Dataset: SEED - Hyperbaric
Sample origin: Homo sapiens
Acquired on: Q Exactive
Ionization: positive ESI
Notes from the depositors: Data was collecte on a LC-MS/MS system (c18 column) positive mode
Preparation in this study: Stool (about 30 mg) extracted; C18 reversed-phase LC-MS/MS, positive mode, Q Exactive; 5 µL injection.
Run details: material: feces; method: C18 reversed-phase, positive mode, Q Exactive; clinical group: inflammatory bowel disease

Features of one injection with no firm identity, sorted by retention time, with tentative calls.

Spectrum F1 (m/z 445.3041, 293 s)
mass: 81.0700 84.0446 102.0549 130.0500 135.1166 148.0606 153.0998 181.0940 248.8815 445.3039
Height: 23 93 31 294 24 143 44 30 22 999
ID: Ion C24H42N2NaO4+, likely [M+Na]+ of C24H42N2O4; structure open. Another ion of the same compound would help confirm this.
Peaks: 81.0700 C6H9+ | 84.0446 C4H6NO+ | 102.0549 C4H8NO2+ | 130.0500 C5H8NO3+ | 135.1166 C10H15+ | 148.0606 C5H10NO4+ | 153.0998 C6H14N2NaO+ | 181.0940 C7H14N2NaO2+ | 445.3039 C24H42N2NaO4+ (precursor)

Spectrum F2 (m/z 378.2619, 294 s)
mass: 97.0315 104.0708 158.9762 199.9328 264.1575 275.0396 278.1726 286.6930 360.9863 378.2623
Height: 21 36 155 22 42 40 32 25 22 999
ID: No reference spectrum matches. Formula: undetermined. Fragments with one fitting formula: 104.0708 C4H10NO2+.

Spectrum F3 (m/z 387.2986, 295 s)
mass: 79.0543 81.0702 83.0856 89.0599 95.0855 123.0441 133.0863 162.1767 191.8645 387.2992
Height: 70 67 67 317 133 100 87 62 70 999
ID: Tentative composition C22H40N2NaO2+. Another ion of the same compound would help confirm this.
Peaks: 79.0543 C6H7+ | 81.0702 C6H9+ | 83.0856 C6H11+ | 95.0855 C7H11+ | 123.0441 C7H7O2+ | 387.2992 C22H40N2NaO2+ (precursor)

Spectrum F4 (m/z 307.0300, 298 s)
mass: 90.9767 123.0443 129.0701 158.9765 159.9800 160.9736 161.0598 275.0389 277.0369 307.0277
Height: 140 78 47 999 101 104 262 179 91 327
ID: Tentative composition C16H13Cl2O2+.
Peaks: 123.0443 C7H7O2+ (C9H6Cl2 lost) | 129.0701 C10H9+ (C6H4Cl2O2 lost) | 158.9765 C7H5Cl2+ (C9H8O2 lost) | 161.0598 C10H9O2+ (C6H4Cl2 lost) | 307.0277 C16H13Cl2O2+ (precursor)

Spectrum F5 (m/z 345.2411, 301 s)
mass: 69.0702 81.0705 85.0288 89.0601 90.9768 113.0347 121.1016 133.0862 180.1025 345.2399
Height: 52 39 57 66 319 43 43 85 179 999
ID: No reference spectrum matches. Formula: undetermined. Fragments with one fitting formula: 133.0862 C6H13O3+, 121.1016 C9H13+, 113.0347 C4H5N2O2+, 89.0601 C4H9O2+, 85.0288 C4H5O2+, 81.0705 C6H9+, 69.0702 C5H9+.

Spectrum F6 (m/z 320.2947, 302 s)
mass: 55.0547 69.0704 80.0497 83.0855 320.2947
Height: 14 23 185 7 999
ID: Ion C21H38NO+, likely [M]+ of C21H38NO; structure open. Class: Pyridines and derivatives.
Possible structures for C21H38NO [M]+ (probability): 16-pyridin-1-ium-1-ylhexadecan-1-ol, OCCCCCCCCCCCCCCCC[n+]1ccccc1: 16% | something else: 84%
Peaks: 55.0547 C4H7+ | 69.0704 C5H9+ | 80.0497 C5H6N+ | 320.2947 C21H38NO+ (precursor)

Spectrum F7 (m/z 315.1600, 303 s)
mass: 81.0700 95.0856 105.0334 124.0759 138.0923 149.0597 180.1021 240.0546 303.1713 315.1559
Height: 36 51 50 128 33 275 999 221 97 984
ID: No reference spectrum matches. Formula: undetermined. Fragments with one fitting formula: 124.0759 C7H10NO+, 95.0856 C7H11+.

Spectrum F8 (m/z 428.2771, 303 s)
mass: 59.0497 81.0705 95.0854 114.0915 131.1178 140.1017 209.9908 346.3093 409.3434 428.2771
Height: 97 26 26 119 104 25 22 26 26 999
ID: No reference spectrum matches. Formula: undetermined. Fragments with one fitting formula: 114.0915 C6H12NO+, 95.0854 C7H11+, 81.0705 C6H9+, 59.0497 C3H7O+.

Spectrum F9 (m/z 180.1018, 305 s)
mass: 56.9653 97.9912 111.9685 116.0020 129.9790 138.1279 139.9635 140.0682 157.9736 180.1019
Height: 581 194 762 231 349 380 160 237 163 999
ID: Ion formula C10H14NO2+; adduct and structure open. A better scan would help confirm this. Much of the strong signal is not assigned to this ion.

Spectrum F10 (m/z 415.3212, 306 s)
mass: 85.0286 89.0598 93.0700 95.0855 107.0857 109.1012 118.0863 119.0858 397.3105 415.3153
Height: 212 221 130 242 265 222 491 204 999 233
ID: [M+H-2H2O]+ of C27H46O5; a weak lead is trihydroxycholestanoic acid, CC(CCCC(C)C1CCC2C3C(O)CC4CC(O)CCC4(C)C3CC(O)C12C)C(=O)O or something close to it. Class: Steroids and steroid derivatives. A better scan would help confirm this.
Possible structures for C27H46O5 [M+H-2H2O]+ (probability): trihydroxycholestanoic acid, CC(CCCC(C)C1CCC2C3C(O)CC4CC(O)CCC4(C)C3CC(O)C12C)C(=O)O: 13% | CCC1C(O)C2C(CC(O)C3(C)C(C(C)CC(C)C(=O)O)CCC23)C2(C)CCC(O)CC12: 3% | something else: 84%
Peaks: 85.0286 C4H5O2+ | 93.0700 C7H9+ | 95.0855 C7H11+ | 107.0857 C8H11+ | 109.1012 C8H13+ | 119.0858 C9H11+ | 397.3105 C27H41O2+ (H2O lost)

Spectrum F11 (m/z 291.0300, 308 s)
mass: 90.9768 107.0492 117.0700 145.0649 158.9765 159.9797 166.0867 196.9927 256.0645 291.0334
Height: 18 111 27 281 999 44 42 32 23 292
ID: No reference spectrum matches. Ranked ion formulas (unconfirmed): C11H13Cl2N2O3+ (91% of fragment height). Fragments with one fitting formula: 107.0492 C7H7O+.

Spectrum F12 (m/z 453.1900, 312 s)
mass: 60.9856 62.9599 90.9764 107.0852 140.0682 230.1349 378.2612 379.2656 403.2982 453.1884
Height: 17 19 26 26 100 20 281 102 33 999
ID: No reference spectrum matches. Formula: undetermined. Fragments with one fitting formula: 107.0852 C8H11+.

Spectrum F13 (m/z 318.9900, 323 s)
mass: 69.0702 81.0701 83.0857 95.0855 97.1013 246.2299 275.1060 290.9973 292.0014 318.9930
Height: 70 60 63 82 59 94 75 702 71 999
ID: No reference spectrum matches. Formula: undetermined. Fragments with one fitting formula: 97.1013 C7H13+, 95.0855 C7H11+, 83.0857 C6H11+, 81.0701 C6H9+, 69.0702 C5H9+.

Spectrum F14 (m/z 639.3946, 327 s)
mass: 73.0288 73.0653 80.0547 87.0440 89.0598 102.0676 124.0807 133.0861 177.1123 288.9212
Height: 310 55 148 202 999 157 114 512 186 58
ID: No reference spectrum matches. Formula: undetermined. Fragments with one fitting formula: 133.0861 C6H13O3+, 89.0598 C4H9O2+, 87.0440 C4H7O2+, 73.0653 C4H9O+, 73.0288 C3H5O2+.

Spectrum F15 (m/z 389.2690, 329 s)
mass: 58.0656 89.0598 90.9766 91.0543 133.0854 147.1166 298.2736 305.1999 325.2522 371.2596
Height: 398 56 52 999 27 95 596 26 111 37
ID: Ion C24H37O4+, likely [M+H]+ of C24H36O4; structure open.
Possible structures for C24H36O4 [M+H]+ (probability): 3,12-Diketocholanic acid, CC(CCC(=O)O)C1CCC2C3CCC4CC(=O)CCC4(C)C3CC(=O)C12C: 22% | 3,6-Diketocholanic acid, CC(CCC(=O)O)C1CCC2C3CC(=O)C4CC(=O)CCC4(C)C3CCC12C: 7% | 3,7-Diketocholanic acid, CC(CCC(=O)O)C1CCC2C3C(=O)CC4CC(=O)CCC4(C)C3CCC12C: 4% | CC1(CCCCCCCCCCc2ccccc2)CC2(C)OC(=O)CC2OO1: 3% | something else: 64%
Peaks: 91.0543 C7H7+ | 147.1166 C11H15+ | 325.2522 C23H33O+ (CH2O2 + H2O lost)

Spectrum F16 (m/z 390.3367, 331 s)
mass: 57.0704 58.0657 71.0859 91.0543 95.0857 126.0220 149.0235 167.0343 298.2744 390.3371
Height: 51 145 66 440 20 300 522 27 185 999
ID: Ion C25H44NO2+, likely [M]+ of C25H44NO2; structure open. Class: Benzene and substituted derivatives.
Possible structures for C25H44NO2 [M]+ (probability): C[N+](C)(CCCCCCCCCCCCCCCC(=O)O)Cc1ccccc1 (in silico): 17% | COC(=O)CCCCCCCCCCCCCC[N+](C)(C)Cc1ccccc1 (in silico): 4% | something else: 79%
Peaks: 57.0704 C4H9+ | 58.0657 C3H8N+ | 71.0859 C5H11+ | 91.0543 C7H7+ | 298.2744 C18H36NO2+ (C7H8 lost) | 390.3371 C25H44NO2+ (precursor)

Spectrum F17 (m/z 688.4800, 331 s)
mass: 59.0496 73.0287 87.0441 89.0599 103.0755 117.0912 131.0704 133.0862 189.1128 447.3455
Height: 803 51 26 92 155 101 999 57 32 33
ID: Tentatively CC(O)COC(C)COC(C)COC(C)COC(C)COC(C)COC(C)COC(C)COC(C)COC(C)COCCC(=O)O (C33H66O13, [M+NH4]+).
Possible structures for C33H66O13 [M+NH4]+ (probability): CC(O)COC(C)COC(C)COC(C)COC(C)COC(C)COC(C)COC(C)COC(C)COC(C)COCCC(=O)O: 67% | something else: 33%
Peaks: 59.0496 C3H7O+ | 73.0287 C3H5O2+ | 89.0599 C4H9O2+ | 103.0755 C5H11O2+ | 117.0912 C6H13O2+ | 131.0704 C6H11O3+ | 133.0862 C6H13O3+

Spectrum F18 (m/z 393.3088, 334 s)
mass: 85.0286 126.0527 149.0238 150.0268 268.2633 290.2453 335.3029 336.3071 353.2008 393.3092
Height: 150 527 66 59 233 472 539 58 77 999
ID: [M+Na]+ of C21H42N2O3; probably Myristamidopropyl betaine, CCCCCCCCCCCCCC(=O)NCCC[N+](C)(C)CC(=O)[O-] or a near isomer.
Possible structures for C21H42N2O3 [M+Na]+ (probability): Myristamidopropyl betaine, CCCCCCCCCCCCCC(=O)NCCC[N+](C)(C)CC(=O)[O-]: 72% | something else: 28%
Peaks: 85.0286 C4H5O2+ | 126.0527 C4H9NNaO2+ | 268.2633 C17H34NO+ (C4H8NNaO2 lost) | 290.2453 C17H33NNaO+ (C4H9NO2 lost) | 335.3029 C19H40N2NaO+ (C2H2O2 lost) | 393.3092 C21H42N2NaO3+ (precursor)

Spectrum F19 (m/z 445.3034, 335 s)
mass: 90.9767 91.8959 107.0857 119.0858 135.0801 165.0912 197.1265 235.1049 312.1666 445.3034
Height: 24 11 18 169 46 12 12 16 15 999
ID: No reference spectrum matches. Formula: undetermined. Fragments with one fitting formula: 119.0858 C9H11+, 107.0857 C8H11+.

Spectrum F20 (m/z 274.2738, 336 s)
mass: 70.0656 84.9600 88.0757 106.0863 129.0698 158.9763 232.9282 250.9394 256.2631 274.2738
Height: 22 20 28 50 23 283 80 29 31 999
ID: Ion formula C16H36NO2+; adduct and structure open.

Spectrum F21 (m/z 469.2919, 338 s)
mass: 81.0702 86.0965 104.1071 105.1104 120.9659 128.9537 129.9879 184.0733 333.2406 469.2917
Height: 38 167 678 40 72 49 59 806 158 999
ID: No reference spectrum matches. Formula: undetermined. Fragments with one fitting formula: 104.1071 C5H14NO+, 86.0965 C5H12N+.

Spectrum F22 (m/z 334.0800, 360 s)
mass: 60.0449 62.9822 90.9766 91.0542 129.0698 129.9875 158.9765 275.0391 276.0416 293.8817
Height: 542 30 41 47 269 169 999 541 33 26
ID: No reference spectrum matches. Formula: undetermined. Fragments with one fitting formula: 129.0698 C10H9+, 60.0449 C2H6NO+.

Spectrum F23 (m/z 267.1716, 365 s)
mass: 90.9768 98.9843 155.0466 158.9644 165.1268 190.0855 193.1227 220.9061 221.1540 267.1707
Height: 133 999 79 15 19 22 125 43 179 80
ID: Tentative composition C12H28O4P+. This spectrum alone may not be enough to confirm it.
Possible structures for C12H27O4P [M+H]+ (probability): Tributyl phosphate, CCCCOP(=O)(OCCCC)OCCCC: 48% | Triisobutyl phosphate, CC(C)COP(=O)(OCC(C)C)OCC(C)C: 4% | something else: 48%
Peaks: 98.9843 H4O4P+ (C12H24 lost) | 155.0466 C4H12O4P+ (C8H16 lost) | 267.1707 C12H28O4P+ (precursor)

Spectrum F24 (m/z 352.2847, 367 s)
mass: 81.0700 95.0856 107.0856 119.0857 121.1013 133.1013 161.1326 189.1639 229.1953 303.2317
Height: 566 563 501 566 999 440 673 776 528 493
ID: Ion C21H38NO3+, likely [M+NH4]+ of C21H34O3; structure open.
Peaks: 81.0700 C6H9+ | 95.0856 C7H11+ | 107.0856 C8H11+ | 119.0857 C9H11+ | 121.1013 C9H13+ | 133.1013 C10H13+ | 161.1326 C12H17+ (C9H21NO3 lost) | 189.1639 C14H21+ (C7H17NO3 lost) | 303.2317 C20H31O2+ (CH7NO lost)

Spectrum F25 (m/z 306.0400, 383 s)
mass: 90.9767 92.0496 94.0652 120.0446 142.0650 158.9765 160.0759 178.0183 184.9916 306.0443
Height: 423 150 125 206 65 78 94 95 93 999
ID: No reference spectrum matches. Formula: undetermined. Fragments with one fitting formula: 94.0652 C6H8N+, 92.0496 C6H6N+.

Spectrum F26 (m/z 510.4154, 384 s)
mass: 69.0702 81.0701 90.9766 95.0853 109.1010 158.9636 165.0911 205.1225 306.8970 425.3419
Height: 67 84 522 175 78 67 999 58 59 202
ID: Tentative composition C30H56NO5+.
Peaks: 69.0702 C5H9+ | 81.0701 C6H9+ | 95.0853 C7H11+ | 109.1010 C8H13+ | 165.0911 C10H13O2+ | 205.1225 C13H17O2+ | 425.3419 C29H45O2+ (CH11NO3 lost)

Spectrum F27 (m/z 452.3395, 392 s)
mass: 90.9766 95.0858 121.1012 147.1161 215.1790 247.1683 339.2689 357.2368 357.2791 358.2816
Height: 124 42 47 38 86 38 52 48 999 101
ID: [M+NH4]+ of C26H42O5; a weak lead is CC(=O)OC1CC2CC(O)CCC2(C)C2CCC3(C)C(C(C)CCC(=O)O)CCC3C12 or something close to it. Class: Steroids and steroid derivatives.
Possible structures for C26H42O5 [M+NH4]+ (probability): CC(=O)OC1CCC2(C)C(CCC3C2CC(O)C2(C)C(C(C)CCC(=O)O)CCC32)C1: 25% | CC(=O)OC1CCC2(C)C(C1)CC(O)C1C2CCC2(C)C(C(C)CCC(=O)O)CCC12: 13% | CC(=O)OC1CC2CC(O)CCC2(C)C2CCC3(C)C(C(C)CCC(=O)O)CCC3C12: 13% | CC(=O)OC1CC2C(CCC3CC(O)CCC32C)C2CCC(C(C)CCC(=O)O)C12C: 7% | something else: 42%
Peaks: 95.0858 C7H11+ | 121.1012 C9H13+ | 215.1790 C16H23+ | 339.2689 C24H35O+ (C2H11NO4 lost) | 357.2791 C24H37O2+ (C2H9NO3 lost)

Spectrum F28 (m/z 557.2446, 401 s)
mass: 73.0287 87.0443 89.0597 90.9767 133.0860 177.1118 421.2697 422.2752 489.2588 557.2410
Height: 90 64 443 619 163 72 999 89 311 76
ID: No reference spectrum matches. Formula: undetermined. Fragments with one fitting formula: 133.0860 C6H13O3+, 89.0597 C4H9O2+, 87.0443 C4H7O2+, 73.0287 C3H5O2+.

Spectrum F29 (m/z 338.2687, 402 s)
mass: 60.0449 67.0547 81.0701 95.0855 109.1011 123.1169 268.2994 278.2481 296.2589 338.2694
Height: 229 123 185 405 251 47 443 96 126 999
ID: Ion formula C20H36NO3+; adduct and structure open.
Peaks: 60.0449 C2H6NO+ | 67.0547 C5H7+ | 81.0701 C6H9+ | 95.0855 C7H11+ | 109.1011 C8H13+ | 123.1169 C9H15+ | 278.2481 C18H32NO+ (C2H4O2 lost) | 296.2589 C18H34NO2+ (C2H2O lost) | 338.2694 C20H36NO3+ (precursor)

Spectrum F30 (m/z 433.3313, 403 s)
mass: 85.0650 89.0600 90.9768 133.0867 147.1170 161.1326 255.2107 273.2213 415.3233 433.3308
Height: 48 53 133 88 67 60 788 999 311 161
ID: [M+H]+ of C27H44O4; a weak lead is Barbourgenin, CC1C2C(CC3C4CCC5CC(O)CCC5(C)C4CCC32C)OC12CCC(CO)CO2 or something close to it.
Possible structures for C27H44O4 [M+H]+ (probability): Barbourgenin, CC1C2C(CC3C4CCC5CC(O)CCC5(C)C4CCC32C)OC12CCC(CO)CO2: 5% | CC1C2C(CC3C4CCC5CC(O)CCC5(C)C4CCC32C)OC12CCC(C)(O)CO2: 5% | CC1COC2(OC3CC4C5CCC6CC(O)CCC6(C)C5CCC4(C)C3C2C)C(O)C1: 4% | CC1COC(C2(O)OC3CC4C5CCC6CC(O)CCC6(C)C5CCC4(C)C3C2C)C1: 3% | something else: 83%
Peaks: 85.0650 C5H9O+ | 147.1170 C11H15+ | 161.1326 C12H17+ | 255.2107 C19H27+ (C8H18O4 lost) | 273.2213 C19H29O+ (C8H16O3 lost) | 433.3308 C27H45O4+ (precursor)

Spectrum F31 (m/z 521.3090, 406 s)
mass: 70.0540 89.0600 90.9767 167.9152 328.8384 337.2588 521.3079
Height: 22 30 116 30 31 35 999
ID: Ion formula C27H46NaO8+; adduct and structure open. Another ion of the same compound would help confirm this.

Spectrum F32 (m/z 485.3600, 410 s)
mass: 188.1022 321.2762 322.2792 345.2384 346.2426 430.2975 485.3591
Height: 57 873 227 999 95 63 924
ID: Tentative composition C29H50NaO4+. Another ion of the same compound would help confirm this.

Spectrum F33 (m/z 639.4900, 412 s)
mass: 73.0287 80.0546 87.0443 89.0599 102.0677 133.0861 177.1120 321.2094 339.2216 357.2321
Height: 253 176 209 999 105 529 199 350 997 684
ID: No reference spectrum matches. Formula: undetermined. Fragments with one fitting formula: 133.0861 C6H13O3+, 89.0599 C4H9O2+, 87.0443 C4H7O2+, 73.0287 C3H5O2+.

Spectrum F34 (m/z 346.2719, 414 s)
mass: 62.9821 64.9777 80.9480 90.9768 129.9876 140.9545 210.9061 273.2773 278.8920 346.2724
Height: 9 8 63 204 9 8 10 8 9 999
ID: Ion formula C20H37NNaO2+; adduct and structure open. Another ion of the same compound would help confirm this.
